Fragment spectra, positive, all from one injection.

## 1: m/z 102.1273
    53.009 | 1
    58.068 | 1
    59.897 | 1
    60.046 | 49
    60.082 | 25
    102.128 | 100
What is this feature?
Best ion formula, uncertain: C6H16N+. Retention time: 481 s.

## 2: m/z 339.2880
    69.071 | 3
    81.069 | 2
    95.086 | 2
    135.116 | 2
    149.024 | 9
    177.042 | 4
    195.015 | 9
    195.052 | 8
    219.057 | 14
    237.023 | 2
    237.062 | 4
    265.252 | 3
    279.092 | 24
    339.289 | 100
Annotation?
Ion formula C21H39O3+; adduct and structure open. May be an in-source fragment. Retention time: 487 s.

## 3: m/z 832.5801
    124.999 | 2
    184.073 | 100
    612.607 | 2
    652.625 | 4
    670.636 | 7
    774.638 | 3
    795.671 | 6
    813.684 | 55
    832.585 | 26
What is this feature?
Best ion formula, uncertain: C48H83NO8P+. This scan alone may not settle the call. (p = 0.69). Retention time: 467 s.
Fragment ions: 184.073 C5H15NO4P+; 832.585 precursor

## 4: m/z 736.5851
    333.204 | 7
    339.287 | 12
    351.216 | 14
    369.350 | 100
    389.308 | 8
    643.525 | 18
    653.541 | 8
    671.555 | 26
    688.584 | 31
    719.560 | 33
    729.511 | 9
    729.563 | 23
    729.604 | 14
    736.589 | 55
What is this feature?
Best ion formula, uncertain: C47H78NO5+. (p = 0.53). Retention time: 486 s.
Fragment ions: 333.204 C20H29O4+; 339.287 C21H39O3+; 351.216 C20H31O5+; 369.350 C27H45+; 643.525 C41H71O5+ loss of C6H7N; 671.555 C43H75O5+ loss of C4H3N; 719.560 C47H75O5+ loss of NH3; 736.589 precursor

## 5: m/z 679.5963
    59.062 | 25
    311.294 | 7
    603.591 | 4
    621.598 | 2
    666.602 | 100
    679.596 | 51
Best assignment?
Likely inorganic or metal-containing ion. (p = 0.80). Retention time: 488 s.

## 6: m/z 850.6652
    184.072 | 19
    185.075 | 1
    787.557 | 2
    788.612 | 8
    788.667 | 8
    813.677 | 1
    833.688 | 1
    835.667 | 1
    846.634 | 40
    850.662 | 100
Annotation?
Best ion formula, uncertain: C50H93NO7P+. Retention time: 468 s.

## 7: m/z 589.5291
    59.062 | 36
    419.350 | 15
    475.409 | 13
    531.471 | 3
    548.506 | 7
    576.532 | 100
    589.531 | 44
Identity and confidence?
Ion formula C37H69N2O3+; adduct and structure open. Another ion of the same compound would help confirm this. Some main peaks are unassigned, so the spectrum may be mixed. Retention time: 492 s.

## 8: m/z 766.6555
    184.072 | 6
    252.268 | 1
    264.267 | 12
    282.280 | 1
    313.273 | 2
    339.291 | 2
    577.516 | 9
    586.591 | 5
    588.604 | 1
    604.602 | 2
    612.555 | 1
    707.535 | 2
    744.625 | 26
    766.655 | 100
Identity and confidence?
Ion formula C46H88NO7+; adduct and structure open. (p = 0.92). Retention time: 479 s.
Fragment ions: 184.072 C9H12O4+•; 252.268 C17H34N+; 264.267 C18H34N+; 282.280 C18H36NO+; 313.273 C19H37O3+; 577.516 C37H69O4+; 586.591 C40H76NO+; 588.604 C40H78NO+; 604.602 C40H78NO2+; 612.555 C37H74NO5+; 766.655 precursor

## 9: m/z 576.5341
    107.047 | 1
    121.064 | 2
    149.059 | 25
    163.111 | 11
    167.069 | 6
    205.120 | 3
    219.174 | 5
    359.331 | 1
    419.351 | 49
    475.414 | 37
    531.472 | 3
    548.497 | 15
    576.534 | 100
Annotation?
C37H70NO3+; most likely C37H66O3 as [M+NH4]+. No structure assigned. (p = 0.77). Retention time: 492 s.
Ranked candidates for C37H66O3 [M+NH4]+: icosyl 3-(3,5-ditert-butyl-4-hydroxyphenyl)propanoate, CCCCCCCCCCCCCCCCCCCCOC(=O)CCc1cc(C(C)(C)C)c(O)c(C(C)(C)C)c1, p=44%; not listed, p=56%
Fragment ions: 149.059 C9H9O2+; 163.111 C11H15O+; 167.069 C9H11O3+; 205.120 C13H17O2+; 219.174 C15H23O+; 419.351 C27H47O3+; 475.414 C31H55O3+; 531.472 C35H63O3+ loss of C2H7N; 576.534 precursor

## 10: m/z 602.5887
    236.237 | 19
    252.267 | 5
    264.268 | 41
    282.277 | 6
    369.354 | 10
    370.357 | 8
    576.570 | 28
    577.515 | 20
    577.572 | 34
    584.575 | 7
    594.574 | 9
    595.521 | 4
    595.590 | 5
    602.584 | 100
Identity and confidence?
Best ion formula, uncertain: C40H76NO2+. Likely class: Sphingolipids. (p = 0.85). Retention time: 484 s.
Fragment ions: 236.237 C16H30N+; 252.267 C17H34N+; 264.268 C18H34N+; 282.277 C18H36NO+; 370.357 C27H46+•; 576.570 C38H74NO2+ loss of C2H2; 584.575 C40H74NO+ loss of H2O; 602.584 precursor

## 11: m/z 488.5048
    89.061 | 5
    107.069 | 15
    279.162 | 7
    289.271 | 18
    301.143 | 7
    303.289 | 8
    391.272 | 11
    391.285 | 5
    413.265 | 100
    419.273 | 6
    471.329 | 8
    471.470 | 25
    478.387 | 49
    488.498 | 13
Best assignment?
Ion formula C30H66NO3+; adduct and structure open. This scan alone may not settle the call. Some main peaks are unassigned, so the spectrum may be mixed. Retention time: 489 s.

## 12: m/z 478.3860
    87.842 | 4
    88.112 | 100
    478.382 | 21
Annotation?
Best ion formula, uncertain: C29H52NO4+. This scan alone may not settle the call. (p = 0.65). Retention time: 466 s.
Fragment ions: 88.112 C5H14N+

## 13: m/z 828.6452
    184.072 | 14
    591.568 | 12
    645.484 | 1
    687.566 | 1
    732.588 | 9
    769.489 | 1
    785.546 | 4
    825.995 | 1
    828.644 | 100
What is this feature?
Best ion formula, uncertain: C47H91NO8P+. (p = 0.72). Retention time: 472 s.
Fragment ions: 184.072 C5H15NO4P+; 591.568 C39H75O3+; 645.484 C36H70O7P+; 687.566 C40H80O6P+; 732.588 C41H83NO7P+ loss of C6H8O; 828.644 precursor

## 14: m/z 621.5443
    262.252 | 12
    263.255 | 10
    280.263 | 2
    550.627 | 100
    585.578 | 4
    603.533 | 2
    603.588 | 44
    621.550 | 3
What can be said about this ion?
Likely inorganic or metal-containing ion. (p = 0.80). Retention time: 490 s.

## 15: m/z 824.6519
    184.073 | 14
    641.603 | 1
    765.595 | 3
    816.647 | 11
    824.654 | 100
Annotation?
C48H91NO7P+; most likely C48H90NO7P as [M+H]+. No structure assigned. Retention time: 483 s.

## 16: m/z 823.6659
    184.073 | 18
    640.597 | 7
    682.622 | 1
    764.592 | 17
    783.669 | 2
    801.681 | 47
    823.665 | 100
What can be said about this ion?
Best ion formula, uncertain: C46H93N2NaO6P+. Retention time: 490 s.

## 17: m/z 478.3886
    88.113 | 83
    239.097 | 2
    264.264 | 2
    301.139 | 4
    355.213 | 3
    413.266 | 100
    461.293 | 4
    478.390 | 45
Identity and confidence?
Best ion formula, uncertain: C29H52NO4+. This scan alone may not settle the call. Retention time: 477 s.

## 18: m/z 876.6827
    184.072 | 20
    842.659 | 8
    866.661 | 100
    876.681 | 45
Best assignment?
Best ion formula, uncertain: C52H95NO7P+. Some main peaks are unassigned, so the spectrum may be mixed. Retention time: 491 s.

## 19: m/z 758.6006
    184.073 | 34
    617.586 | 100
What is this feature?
Best ion formula, uncertain: C43H85NO7P+. Likely class: Glycerophospholipids. (p = 0.83). Retention time: 482 s.
Fragment ions: 184.073 C5H15NO4P+; 617.586 C41H77O3+

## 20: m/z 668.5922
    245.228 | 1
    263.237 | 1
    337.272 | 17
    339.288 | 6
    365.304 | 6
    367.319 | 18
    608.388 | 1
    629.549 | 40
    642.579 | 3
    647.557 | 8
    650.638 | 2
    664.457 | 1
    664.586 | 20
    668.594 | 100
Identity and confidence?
Ion formula C42H79NNaO3+; adduct and structure open. This scan alone may not settle the call. Retention time: 492 s.

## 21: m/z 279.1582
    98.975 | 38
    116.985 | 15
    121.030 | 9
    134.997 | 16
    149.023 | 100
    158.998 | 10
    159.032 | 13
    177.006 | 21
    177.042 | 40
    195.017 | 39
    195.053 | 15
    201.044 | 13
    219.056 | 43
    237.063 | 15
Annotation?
Ion formula C16H23O4+; adduct and structure open. May be an in-source fragment. Some main peaks are unassigned, so the spectrum may be mixed. Retention time: 486 s.

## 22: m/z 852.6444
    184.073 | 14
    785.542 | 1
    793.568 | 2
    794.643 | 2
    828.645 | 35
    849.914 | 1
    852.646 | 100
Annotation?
Best ion formula, uncertain: C49H91NO8P+. Retention time: 473 s.

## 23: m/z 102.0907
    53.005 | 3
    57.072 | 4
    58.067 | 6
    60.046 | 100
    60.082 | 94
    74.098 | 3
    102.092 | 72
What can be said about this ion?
Best ion formula, uncertain: C5H12NO+. Retention time: 491 s.

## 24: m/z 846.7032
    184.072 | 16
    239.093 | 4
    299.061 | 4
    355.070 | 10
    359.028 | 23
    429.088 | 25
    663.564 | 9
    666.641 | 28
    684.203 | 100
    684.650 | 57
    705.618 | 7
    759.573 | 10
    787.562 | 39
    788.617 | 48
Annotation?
Best ion formula, uncertain: C48H96NO10+. Retention time: 488 s.

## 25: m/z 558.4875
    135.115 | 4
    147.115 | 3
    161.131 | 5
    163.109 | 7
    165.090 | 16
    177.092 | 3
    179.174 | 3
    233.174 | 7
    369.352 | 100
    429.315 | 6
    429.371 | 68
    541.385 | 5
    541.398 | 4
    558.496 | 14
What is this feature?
Best ion formula, uncertain: C36H64NO3+. Likely class: Steroids and steroid derivatives. (p = 0.84). Retention time: 484 s.
Fragment ions: 165.090 C10H13O2+; 369.352 C27H45+; 429.371 C29H49O2+

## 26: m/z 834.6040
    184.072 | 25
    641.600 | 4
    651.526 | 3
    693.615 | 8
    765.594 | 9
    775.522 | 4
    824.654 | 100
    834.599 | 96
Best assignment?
Ion formula C48H85NO8P+; adduct and structure open. Retention time: 483 s.

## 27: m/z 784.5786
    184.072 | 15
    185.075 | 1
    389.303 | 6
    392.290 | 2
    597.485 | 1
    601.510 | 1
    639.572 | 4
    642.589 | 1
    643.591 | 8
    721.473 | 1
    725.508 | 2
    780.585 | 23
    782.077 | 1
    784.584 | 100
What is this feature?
Best ion formula, uncertain: C44H81NO8P+. The selected precursor is its M+2 isotope peak. (p = 0.59). Retention time: 465 s.

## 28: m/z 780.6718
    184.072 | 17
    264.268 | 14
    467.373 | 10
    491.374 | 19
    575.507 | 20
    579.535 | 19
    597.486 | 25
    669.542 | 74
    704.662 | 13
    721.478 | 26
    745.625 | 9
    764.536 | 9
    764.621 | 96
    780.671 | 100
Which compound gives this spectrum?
Best ion formula, uncertain: C47H90NO7+. Retention time: 493 s.

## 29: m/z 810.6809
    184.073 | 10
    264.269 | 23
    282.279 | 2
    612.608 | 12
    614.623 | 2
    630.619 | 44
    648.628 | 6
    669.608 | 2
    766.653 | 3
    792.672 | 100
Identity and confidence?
Tentatively the lipid HexCer 42:2;O2 (C48H91NO8, [M+H]+). (p = 0.55). Retention time: 478 s.
Fragment ions: 184.073 C9H12O4+•; 264.269 C18H34N+; 612.608 C42H78NO+; 630.619 C42H80NO2+; 648.628 C42H82NO3+; 792.672 C48H90NO7+ loss of H2O

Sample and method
Source: Mus musculus
Study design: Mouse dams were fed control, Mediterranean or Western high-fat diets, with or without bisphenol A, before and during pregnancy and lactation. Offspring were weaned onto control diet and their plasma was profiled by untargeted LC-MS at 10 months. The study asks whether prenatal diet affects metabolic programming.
Sample: treatment: maternal control diet, no BPA; time: 10 months; material: plasma
Project: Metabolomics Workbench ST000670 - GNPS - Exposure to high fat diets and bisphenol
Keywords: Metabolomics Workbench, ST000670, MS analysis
